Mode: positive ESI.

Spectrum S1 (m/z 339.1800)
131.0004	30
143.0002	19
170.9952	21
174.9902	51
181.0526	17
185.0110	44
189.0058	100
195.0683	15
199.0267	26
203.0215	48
Likely metal adduct ion. RT = 8.4 min

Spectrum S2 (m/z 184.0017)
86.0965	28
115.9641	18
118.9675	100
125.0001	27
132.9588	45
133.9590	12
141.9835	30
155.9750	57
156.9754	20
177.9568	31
Likely inorganic or metal-containing ion. RT = 8.5 min

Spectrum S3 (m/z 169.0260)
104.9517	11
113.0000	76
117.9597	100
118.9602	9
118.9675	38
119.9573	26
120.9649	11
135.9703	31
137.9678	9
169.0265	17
Composition C4H10O5P+; not identified further. A better scan would help confirm this. Much of the strong signal is not assigned to this ion. RT = 8.4 min

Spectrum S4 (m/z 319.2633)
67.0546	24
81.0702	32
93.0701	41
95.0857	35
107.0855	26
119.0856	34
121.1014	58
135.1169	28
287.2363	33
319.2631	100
Tentatively the lipid FA 20:3;O methyl ester (C21H36O3, [M+H-H2O]+). RT = 8.7 min.
Annotated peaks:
67.0546 = C5H7+
81.0702 = C6H9+
93.0701 = C7H9+
95.0857 = C7H11+
107.0855 = C8H11+
119.0856 = C9H11+
121.1014 = C9H13+
135.1169 = C10H15+
287.2363 = C20H31O+ (loss of CH4O)
319.2631 = C21H35O2+ (precursor)

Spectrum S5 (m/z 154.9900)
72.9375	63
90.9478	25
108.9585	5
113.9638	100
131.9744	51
Likely inorganic or metal-containing ion. RT = 8.1 min

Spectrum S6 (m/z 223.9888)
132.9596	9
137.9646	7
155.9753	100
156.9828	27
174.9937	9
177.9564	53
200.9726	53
Likely inorganic or metal-containing ion. RT = 8.3 min

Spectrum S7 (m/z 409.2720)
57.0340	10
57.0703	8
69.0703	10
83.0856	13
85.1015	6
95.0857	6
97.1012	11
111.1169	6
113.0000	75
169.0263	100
C20H42O6P+; most likely C20H41O6P as [M+H]+. No structure assigned. RT = 8.0 min.
Structure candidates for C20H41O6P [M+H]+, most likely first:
0.19 CCCCCCCCCCCCCCCC1OCC(COP(=O)(O)OC)O1 (in silico)
0.81 not listed
Annotated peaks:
57.0340 = C3H5O+
57.0703 = C4H9+
69.0703 = C5H9+
83.0856 = C6H11+
85.1015 = C6H13+
95.0857 = C7H11+
97.1012 = C7H13+
111.1169 = C8H15+
113.0000 = CH6O4P+
169.0263 = C4H10O5P+

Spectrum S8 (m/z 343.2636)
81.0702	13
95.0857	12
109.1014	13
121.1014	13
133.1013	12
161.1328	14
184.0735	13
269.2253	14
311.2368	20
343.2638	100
Losses from the precursor: CH4O to 311.2368. Fragments with one fitting formula: 161.1328 C12H17+, 133.1013 C10H13+, 121.1014 C9H13+, 109.1014 C8H13+, 95.0857 C7H11+, 81.0702 C6H9+. RT = 8.6 min

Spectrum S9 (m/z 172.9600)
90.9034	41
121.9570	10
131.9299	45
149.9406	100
Likely inorganic or metal-containing ion. RT = 8.7 min

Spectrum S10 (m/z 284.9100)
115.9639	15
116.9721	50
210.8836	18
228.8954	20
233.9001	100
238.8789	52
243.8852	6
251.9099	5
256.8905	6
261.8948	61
Likely inorganic or metal-containing ion. RT = 8.2 min

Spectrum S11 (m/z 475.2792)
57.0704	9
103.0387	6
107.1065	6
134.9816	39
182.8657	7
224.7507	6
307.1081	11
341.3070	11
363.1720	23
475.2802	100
Best ion formula, uncertain: C22H45NaO7P+. A better scan would help confirm this. RT = 8.8 min

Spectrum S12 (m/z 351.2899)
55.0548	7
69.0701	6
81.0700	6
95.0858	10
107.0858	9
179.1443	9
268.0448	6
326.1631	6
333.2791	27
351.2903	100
[M+H]+ of C22H38O3; a weak lead is 3,4-Dimethyl-5-pentyl-2-furanundecanoic acid, CCCCCc1oc(CCCCCCCCCCC(=O)O)c(C)c1C or something close to it. RT = 8.5 min.
Structure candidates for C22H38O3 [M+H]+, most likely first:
0.57 3,4-Dimethyl-5-pentyl-2-furanundecanoic acid, CCCCCc1oc(CCCCCCCCCCC(=O)O)c(C)c1C
0.43 not listed
Annotated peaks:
55.0548 = C4H7+
69.0701 = C5H9+
81.0700 = C6H9+
95.0858 = C7H11+
107.0858 = C8H11+
179.1443 = C12H19O+
333.2791 = C22H37O2+ (loss of H2O)
351.2903 = C22H39O3+ (precursor)

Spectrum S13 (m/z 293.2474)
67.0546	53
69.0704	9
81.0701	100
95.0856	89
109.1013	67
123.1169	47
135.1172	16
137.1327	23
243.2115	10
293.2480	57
Tentatively the lipid FA 18:3 methyl ester (C19H32O2, [M+H]+). RT = 8.5 min.
Annotated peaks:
67.0546 = C5H7+
69.0704 = C5H9+
81.0701 = C6H9+
95.0856 = C7H11+
109.1013 = C8H13+
123.1169 = C9H15+
135.1172 = C10H15+
137.1327 = C10H17+
243.2115 = C18H27+ (loss of CH6O2)
293.2480 = C19H33O2+ (precursor)

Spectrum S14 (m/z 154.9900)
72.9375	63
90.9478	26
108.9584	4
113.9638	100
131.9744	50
Likely inorganic or metal-containing ion. RT = 8.6 min

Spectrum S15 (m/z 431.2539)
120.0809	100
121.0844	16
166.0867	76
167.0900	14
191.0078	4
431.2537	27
Best ion formula, uncertain: C24H35N2O5+. A better scan would help confirm this. RT = 8.3 min.
Annotated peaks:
120.0809 = C8H10N+
166.0867 = C9H12NO2+
431.2537 = C24H35N2O5+ (precursor)

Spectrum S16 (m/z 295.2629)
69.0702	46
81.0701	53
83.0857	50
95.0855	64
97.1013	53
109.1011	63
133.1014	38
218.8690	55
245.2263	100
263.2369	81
Tentatively the lipid FA 18:1;O methyl ester (C19H36O3, [M+H-H2O]+). RT = 8.9 min.
Annotated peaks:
69.0702 = C5H9+
81.0701 = C6H9+
83.0857 = C6H11+
95.0855 = C7H11+
97.1013 = C7H13+
109.1011 = C8H13+
133.1014 = C10H13+
245.2263 = C18H29+ (loss of CH6O2)
263.2369 = C18H31O+ (loss of CH4O)

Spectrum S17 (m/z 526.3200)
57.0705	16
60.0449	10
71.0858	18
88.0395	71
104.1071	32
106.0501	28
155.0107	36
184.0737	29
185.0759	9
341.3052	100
Fragments with one fitting formula: 106.0501 C3H8NO3+, 104.1071 C5H14NO+, 88.0395 C3H6NO2+, 71.0858 C5H11+, 60.0449 C2H6NO+, 57.0705 C4H9+. RT = 8.2 min

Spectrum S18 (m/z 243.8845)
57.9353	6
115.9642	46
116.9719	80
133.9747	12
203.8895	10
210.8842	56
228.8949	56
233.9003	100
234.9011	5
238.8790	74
Likely inorganic or metal-containing ion. RT = 8.4 min

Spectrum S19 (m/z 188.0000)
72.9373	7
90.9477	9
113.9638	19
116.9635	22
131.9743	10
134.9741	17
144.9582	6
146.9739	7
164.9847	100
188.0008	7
Likely inorganic or metal-containing ion. RT = 8.8 min

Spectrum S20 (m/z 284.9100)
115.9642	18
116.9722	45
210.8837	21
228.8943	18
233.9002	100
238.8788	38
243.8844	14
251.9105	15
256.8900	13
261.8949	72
Likely inorganic or metal-containing ion. RT = 8.7 min

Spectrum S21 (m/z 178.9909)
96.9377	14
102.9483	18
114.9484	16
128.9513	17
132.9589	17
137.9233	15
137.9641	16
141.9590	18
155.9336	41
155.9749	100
Likely inorganic or metal-containing ion. RT = 8.3 min

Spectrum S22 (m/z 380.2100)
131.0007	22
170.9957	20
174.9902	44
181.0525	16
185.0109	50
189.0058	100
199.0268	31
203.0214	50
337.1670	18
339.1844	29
Likely metal adduct ion. RT = 8.3 min

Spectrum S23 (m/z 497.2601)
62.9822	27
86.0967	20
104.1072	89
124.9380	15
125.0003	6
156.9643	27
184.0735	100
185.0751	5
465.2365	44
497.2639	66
Fragments with one fitting formula: 104.1072 C5H14NO+, 86.0967 C5H12N+. RT = 8.4 min

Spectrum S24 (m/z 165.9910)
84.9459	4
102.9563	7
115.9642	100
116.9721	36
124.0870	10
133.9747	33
Likely inorganic or metal-containing ion. RT = 9.0 min

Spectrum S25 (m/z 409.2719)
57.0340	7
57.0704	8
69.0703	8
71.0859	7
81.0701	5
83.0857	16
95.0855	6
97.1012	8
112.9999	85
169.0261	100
C20H42O6P+; most likely C20H41O6P as [M+H]+. No structure assigned. RT = 8.5 min.
Structure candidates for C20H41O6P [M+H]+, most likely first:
0.19 CCCCCCCCCCCCCCCC1OCC(COP(=O)(O)OC)O1 (in silico)
0.81 not listed
Annotated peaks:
57.0340 = C3H5O+
57.0704 = C4H9+
69.0703 = C5H9+
71.0859 = C5H11+
81.0701 = C6H9+
83.0857 = C6H11+
95.0855 = C7H11+
97.1012 = C7H13+
112.9999 = CH6O4P+
169.0261 = C4H10O5P+

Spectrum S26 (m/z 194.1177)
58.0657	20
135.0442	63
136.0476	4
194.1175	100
[M]+ of C11H16NO2; best candidate, uncertain: (4-carboxyphenyl)methyl-trimethylazanium, C[N+](C)(C)Cc1ccc(C(=O)O)cc1. RT = 8.6 min.
Structure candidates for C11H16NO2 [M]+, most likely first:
0.58 (4-carboxyphenyl)methyl-trimethylazanium, C[N+](C)(C)Cc1ccc(C(=O)O)cc1
0.06 (3-carboxyphenyl)methyl-trimethylazanium, C[N+](C)(C)Cc1cccc(C(=O)O)c1
0.36 not listed
Annotated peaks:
58.0657 = C3H8N+
135.0442 = C8H7O2+ (loss of C3H9N)
194.1175 = C11H16NO2+ (precursor)

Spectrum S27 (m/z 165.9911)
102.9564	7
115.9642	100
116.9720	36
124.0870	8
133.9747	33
Likely inorganic or metal-containing ion. RT = 8.4 min

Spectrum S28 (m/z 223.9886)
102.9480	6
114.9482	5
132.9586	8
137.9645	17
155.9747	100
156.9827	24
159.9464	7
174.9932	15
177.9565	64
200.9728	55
Likely inorganic or metal-containing ion. RT = 8.8 min

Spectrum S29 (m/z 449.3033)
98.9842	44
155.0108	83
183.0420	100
Best ion formula, uncertain: C23H46O6P+. A better scan would help confirm this. RT = 8.6 min.
Annotated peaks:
98.9842 = H4O4P+
155.0108 = C3H8O5P+
183.0420 = C5H12O5P+

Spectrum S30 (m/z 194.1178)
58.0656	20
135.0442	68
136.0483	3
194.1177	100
[M]+ of C11H16NO2; best candidate, uncertain: (4-carboxyphenyl)methyl-trimethylazanium, C[N+](C)(C)Cc1ccc(C(=O)O)cc1. RT = 8.0 min.
Structure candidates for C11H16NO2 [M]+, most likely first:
0.57 (4-carboxyphenyl)methyl-trimethylazanium, C[N+](C)(C)Cc1ccc(C(=O)O)cc1
0.06 (3-carboxyphenyl)methyl-trimethylazanium, C[N+](C)(C)Cc1cccc(C(=O)O)c1
0.37 not listed
Annotated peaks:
58.0656 = C3H8N+
135.0442 = C8H7O2+ (loss of C3H9N)
194.1177 = C11H16NO2+ (precursor)

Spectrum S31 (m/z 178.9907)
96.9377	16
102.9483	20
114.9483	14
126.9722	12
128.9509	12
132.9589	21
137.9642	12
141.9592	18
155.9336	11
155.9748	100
Likely inorganic or metal-containing ion. RT = 8.9 min

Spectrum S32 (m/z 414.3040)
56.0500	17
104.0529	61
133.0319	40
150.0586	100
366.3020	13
Likely the lipid FA 18:1 amide of methionine (C23H43NO3S, [M+H]+). RT = 8.0 min.
Annotated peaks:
56.0500 = C3H6N+
104.0529 = C4H10NS+
133.0319 = C5H9O2S+
150.0586 = C5H12NO2S+
366.3020 = C22H40NO3+ (loss of CH4S)

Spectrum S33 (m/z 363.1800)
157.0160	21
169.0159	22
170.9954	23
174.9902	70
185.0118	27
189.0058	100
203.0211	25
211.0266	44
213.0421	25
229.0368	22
Likely metal adduct ion. RT = 8.1 min

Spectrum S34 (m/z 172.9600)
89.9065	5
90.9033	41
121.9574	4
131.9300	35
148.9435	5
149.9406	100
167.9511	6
Likely inorganic or metal-containing ion. RT = 8.0 min

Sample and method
Species: Mus musculus
Instrument: Q Exactive
Method: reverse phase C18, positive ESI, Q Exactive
Material: jejunum
Extract: methanol-water (1:1)
Data set: ABX 3D Mouse Plates 1-16
Tags: 3DMouse
